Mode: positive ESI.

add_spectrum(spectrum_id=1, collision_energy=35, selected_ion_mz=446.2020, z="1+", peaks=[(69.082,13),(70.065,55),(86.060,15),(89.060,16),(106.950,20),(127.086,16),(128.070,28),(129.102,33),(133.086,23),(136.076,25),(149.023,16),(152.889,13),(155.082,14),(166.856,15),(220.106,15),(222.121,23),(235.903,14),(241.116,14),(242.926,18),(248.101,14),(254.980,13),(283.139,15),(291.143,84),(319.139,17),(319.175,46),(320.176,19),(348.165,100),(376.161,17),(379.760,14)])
Best ion formula, uncertain: C19H29N5NaO6+. This ion alone may not settle the call. RT = 1.7 min.
Assigned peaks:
  70.065 C4H8N+
  86.060 C4H8NO+
  89.060 C4H9O2+
  127.086 C6H11N2O+
  128.070 C6H10NO2+
  129.102 C6H13N2O+
  136.076 C8H10NO+
  149.023 C8H5O3+
  155.082 C7H11N2O2+
  220.106 C9H15N3NaO2+
  222.121 C9H17N3NaO2+
  241.116 C9H18N2NaO4+
  248.101 C10H15N3NaO3+
  283.139 C12H19N4O4+
  291.143 C12H20N4NaO3+
  376.161 C17H22N5O5+ (C2H7NaO lost)

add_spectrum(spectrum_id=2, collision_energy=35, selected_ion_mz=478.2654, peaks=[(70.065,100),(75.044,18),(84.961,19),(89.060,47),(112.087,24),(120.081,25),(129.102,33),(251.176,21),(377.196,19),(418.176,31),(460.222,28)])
Small ions: 129.102 C6H13N2O+, 120.081 C8H10N+, 89.060 C4H9O2+, 75.044 C3H7O2+, 70.065 C4H8N+. No formula scored well. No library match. RT = 1.7 min

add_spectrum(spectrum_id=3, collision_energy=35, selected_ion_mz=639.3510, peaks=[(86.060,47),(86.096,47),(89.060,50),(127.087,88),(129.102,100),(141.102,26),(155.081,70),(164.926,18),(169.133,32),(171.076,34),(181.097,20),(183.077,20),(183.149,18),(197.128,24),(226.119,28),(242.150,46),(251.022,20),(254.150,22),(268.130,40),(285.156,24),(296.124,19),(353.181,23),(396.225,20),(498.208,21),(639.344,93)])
Small ions: 155.081 C7H11N2O2+, 141.102 C7H13N2O+, 129.102 C6H13N2O+, 127.087 C6H11N2O+, 89.060 C4H9O2+, 86.096 C5H12N+, 86.060 C4H8NO+. No formula scored well. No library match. RT = 1.6 min

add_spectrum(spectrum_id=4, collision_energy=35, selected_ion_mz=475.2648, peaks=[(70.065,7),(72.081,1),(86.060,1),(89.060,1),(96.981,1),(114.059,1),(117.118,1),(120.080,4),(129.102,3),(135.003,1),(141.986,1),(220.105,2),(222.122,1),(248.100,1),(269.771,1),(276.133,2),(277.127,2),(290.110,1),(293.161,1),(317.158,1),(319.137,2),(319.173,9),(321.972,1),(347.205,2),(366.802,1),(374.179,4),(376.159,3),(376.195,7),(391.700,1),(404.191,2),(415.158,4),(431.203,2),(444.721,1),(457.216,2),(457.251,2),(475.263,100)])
Small ions: 120.080 C8H10N+, 89.060 C4H9O2+, 86.060 C4H8NO+, 72.081 C4H10N+, 70.065 C4H8N+. No formula scored well. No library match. RT = 1.7 min

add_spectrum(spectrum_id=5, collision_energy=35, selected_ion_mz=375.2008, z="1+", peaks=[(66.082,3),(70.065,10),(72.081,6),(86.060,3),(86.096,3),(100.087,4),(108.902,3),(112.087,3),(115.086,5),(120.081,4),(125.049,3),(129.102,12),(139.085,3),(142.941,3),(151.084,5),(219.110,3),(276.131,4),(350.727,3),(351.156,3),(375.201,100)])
Small ions: 120.081 C8H10N+, 115.086 C5H11N2O+, 112.087 C5H10N3+, 86.096 C5H12N+, 86.060 C4H8NO+, 72.081 C4H10N+, 70.065 C4H8N+. No formula scored well. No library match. RT = 1.7 min

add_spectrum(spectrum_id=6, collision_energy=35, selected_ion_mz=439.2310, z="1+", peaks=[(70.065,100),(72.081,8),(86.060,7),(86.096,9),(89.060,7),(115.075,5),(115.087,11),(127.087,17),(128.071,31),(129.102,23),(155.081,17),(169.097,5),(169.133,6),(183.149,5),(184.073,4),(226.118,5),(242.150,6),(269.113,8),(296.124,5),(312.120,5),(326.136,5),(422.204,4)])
Small ions: 155.081 C7H11N2O2+, 129.102 C6H13N2O+, 128.071 C6H10NO2+, 127.087 C6H11N2O+, 115.087 C5H11N2O+, 89.060 C4H9O2+, 86.096 C5H12N+, 86.060 C4H8NO+, 72.081 C4H10N+, 70.065 C4H8N+. No formula scored well. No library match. RT = 1.6 min

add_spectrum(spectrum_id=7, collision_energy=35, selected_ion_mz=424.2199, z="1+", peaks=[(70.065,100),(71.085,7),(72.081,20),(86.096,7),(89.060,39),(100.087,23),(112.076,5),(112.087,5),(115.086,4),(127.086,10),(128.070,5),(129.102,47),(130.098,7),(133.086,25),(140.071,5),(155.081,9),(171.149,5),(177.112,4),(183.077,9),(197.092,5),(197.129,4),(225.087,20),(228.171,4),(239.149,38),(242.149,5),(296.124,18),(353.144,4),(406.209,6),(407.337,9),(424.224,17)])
Best ion formula, uncertain: C19H30N5O6+. A better scan would help confirm this. RT = 1.7 min.
Assigned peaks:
  70.065 C4H8N+
  71.085 C5H11+
  72.081 C4H10N+
  86.096 C5H12N+
  89.060 C4H9O2+
  100.087 C4H10N3+
  112.076 C6H10NO+
  112.087 C5H10N3+
  115.086 C5H11N2O+
  127.086 C6H11N2O+
  128.070 C6H10NO2+
  129.102 C6H13N2O+
  130.098 C5H12N3O+
  140.071 C7H10NO2+
  155.081 C7H11N2O2+
  171.149 C9H19N2O+
  177.112 C8H17O4+
  183.077 C8H11N2O3+
  197.092 C9H13N2O3+
  197.129 C10H17N2O2+
  225.087 C10H13N2O4+
  228.171 C11H22N3O2+
  242.149 C11H20N3O3+
  296.124 C13H18N3O5+
  353.144 C15H21N4O6+ (C4H9N lost)
  406.209 C19H28N5O5+ (H2O lost)

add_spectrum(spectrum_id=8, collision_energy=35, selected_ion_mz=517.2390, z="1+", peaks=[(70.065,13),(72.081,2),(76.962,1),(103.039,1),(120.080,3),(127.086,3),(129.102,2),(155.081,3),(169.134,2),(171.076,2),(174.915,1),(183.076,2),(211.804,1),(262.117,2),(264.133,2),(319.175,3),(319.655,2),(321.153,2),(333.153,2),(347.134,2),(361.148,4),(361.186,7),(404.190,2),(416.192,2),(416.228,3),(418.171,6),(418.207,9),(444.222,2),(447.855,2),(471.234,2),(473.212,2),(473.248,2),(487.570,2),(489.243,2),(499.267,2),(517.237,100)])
Neutral losses: CO to 489.243, CO2 to 473.248, CH2O2 to 471.234. Small ions: 171.076 C7H11N2O3+, 169.134 C9H17N2O+, 155.081 C7H11N2O2+, 129.102 C6H13N2O+, 120.080 C8H10N+, 103.039 C4H7O3+, 72.081 C4H10N+, 70.065 C4H8N+. No formula scored well. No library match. RT = 1.7 min

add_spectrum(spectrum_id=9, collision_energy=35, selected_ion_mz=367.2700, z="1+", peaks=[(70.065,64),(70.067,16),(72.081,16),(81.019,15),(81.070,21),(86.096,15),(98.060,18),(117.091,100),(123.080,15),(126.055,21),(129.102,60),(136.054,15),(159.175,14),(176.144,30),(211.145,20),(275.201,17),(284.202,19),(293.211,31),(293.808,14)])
Tentative formulas, best first: C19H35N4O3+ 0.61. Top candidate: [M+H]+ of C19H34N4O3. Assuming C19H35N4O3+: fragment formulas: 211.145 C11H19N2O2+, 176.144 C12H18N+, 159.175 C10H23O+, 129.102 C6H13N2O+, 126.055 C6H8NO2+, 123.080 C8H11O+, 117.091 C6H13O2+, 98.060 C5H8NO+, 86.096 C5H12N+, 81.070 C6H9+, 72.081 C4H10N+, 70.065 C4H8N+. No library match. RT = 1.8 min

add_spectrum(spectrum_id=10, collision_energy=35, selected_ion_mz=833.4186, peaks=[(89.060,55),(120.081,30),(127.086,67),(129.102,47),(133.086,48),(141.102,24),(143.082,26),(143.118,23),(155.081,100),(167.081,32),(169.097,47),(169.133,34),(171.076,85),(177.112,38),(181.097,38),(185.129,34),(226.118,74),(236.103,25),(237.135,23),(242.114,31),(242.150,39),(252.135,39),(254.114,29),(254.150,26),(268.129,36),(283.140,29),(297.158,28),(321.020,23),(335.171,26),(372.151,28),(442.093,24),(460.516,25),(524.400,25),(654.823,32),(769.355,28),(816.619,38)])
Small ions: 169.097 C8H13N2O2+, 167.081 C8H11N2O2+, 155.081 C7H11N2O2+, 143.118 C7H15N2O+, 120.081 C8H10N+, 89.060 C4H9O2+. No formula scored well. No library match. RT = 1.6 min

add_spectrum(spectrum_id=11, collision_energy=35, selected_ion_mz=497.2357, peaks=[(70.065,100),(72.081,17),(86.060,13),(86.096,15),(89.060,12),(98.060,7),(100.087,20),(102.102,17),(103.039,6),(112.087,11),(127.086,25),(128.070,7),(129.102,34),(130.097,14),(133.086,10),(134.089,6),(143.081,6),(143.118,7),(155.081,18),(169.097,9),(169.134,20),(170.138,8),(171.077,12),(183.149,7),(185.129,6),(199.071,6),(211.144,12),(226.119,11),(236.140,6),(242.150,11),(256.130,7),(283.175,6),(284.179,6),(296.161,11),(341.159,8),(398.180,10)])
Small ions: 169.134 C9H17N2O+, 155.081 C7H11N2O2+, 143.118 C7H15N2O+, 143.081 C6H11N2O2+, 129.102 C6H13N2O+, 127.086 C6H11N2O+, 112.087 C5H10N3+, 103.039 C4H7O3+, 102.102 C4H12N3+, 89.060 C4H9O2+, 86.096 C5H12N+, 86.060 C4H8NO+, 72.081 C4H10N+, 70.065 C4H8N+. No formula scored well. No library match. RT = 1.7 min

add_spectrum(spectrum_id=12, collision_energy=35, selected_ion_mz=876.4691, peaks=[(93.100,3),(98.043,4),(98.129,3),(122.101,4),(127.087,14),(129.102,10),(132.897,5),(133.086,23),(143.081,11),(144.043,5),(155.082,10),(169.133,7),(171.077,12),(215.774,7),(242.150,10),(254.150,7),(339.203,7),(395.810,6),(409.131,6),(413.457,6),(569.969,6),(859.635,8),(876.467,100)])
Small ions: 143.081 C6H11N2O2+, 129.102 C6H13N2O+, 127.087 C6H11N2O+. No formula scored well. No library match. RT = 1.6 min

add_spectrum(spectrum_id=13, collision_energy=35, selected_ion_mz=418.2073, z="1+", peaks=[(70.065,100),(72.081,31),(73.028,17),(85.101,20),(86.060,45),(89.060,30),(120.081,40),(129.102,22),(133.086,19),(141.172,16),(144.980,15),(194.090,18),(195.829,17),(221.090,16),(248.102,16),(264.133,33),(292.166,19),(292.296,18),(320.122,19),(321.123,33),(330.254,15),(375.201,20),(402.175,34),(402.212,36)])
Neutral losses: HNCO to 375.201. Small ions: 129.102 C6H13N2O+, 120.081 C8H10N+, 89.060 C4H9O2+, 86.060 C4H8NO+, 85.101 C6H13+, 73.028 C3H5O2+, 72.081 C4H10N+, 70.065 C4H8N+. No formula scored well. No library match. RT = 1.7 min

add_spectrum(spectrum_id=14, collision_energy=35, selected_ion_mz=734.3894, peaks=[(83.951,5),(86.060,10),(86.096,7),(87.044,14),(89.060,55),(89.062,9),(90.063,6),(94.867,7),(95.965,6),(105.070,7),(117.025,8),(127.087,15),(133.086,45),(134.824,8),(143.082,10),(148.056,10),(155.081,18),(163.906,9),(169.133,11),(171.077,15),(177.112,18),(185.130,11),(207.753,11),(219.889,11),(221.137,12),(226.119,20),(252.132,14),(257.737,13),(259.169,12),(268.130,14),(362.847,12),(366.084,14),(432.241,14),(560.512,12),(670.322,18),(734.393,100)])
Small ions: 155.081 C7H11N2O2+, 127.087 C6H11N2O+, 105.070 C8H9+, 89.060 C4H9O2+, 87.044 C4H7O2+, 86.096 C5H12N+, 86.060 C4H8NO+. No formula scored well. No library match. The spectrum may be mixed. RT = 1.6 min

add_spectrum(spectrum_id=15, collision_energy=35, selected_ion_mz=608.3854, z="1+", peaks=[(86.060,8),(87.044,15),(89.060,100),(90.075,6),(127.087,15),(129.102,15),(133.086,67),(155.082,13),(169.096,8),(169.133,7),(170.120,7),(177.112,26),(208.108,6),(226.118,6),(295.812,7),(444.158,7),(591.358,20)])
[M+NH4]+ of C26H54O14; probably HO-PEG13-OH, OCCOCCOCCOCCOCCOCCOCCOCCOCCOCCOCCOCCOCCO or a near isomer. Class: Organooxygen compounds. The spectrum may be mixed. RT = 1.6 min.
Assigned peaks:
  87.044 C4H7O2+
  89.060 C4H9O2+
  177.112 C8H17O4+
  591.358 C26H55O14+ (NH3 lost)
Chance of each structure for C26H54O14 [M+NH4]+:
  0.38 HO-PEG13-OH, OCCOCCOCCOCCOCCOCCOCCOCCOCCOCCOCCOCCOCCO
  0.62 none of these

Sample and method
Sample origin: Homo sapiens
Instrument: Obitrap ID-X Tribrid
Decomposition stage: Fresh
Clinical group: deceased body donor
Time: 2-10 days (fresh, pre-placement)
Material: tibial bone
Method: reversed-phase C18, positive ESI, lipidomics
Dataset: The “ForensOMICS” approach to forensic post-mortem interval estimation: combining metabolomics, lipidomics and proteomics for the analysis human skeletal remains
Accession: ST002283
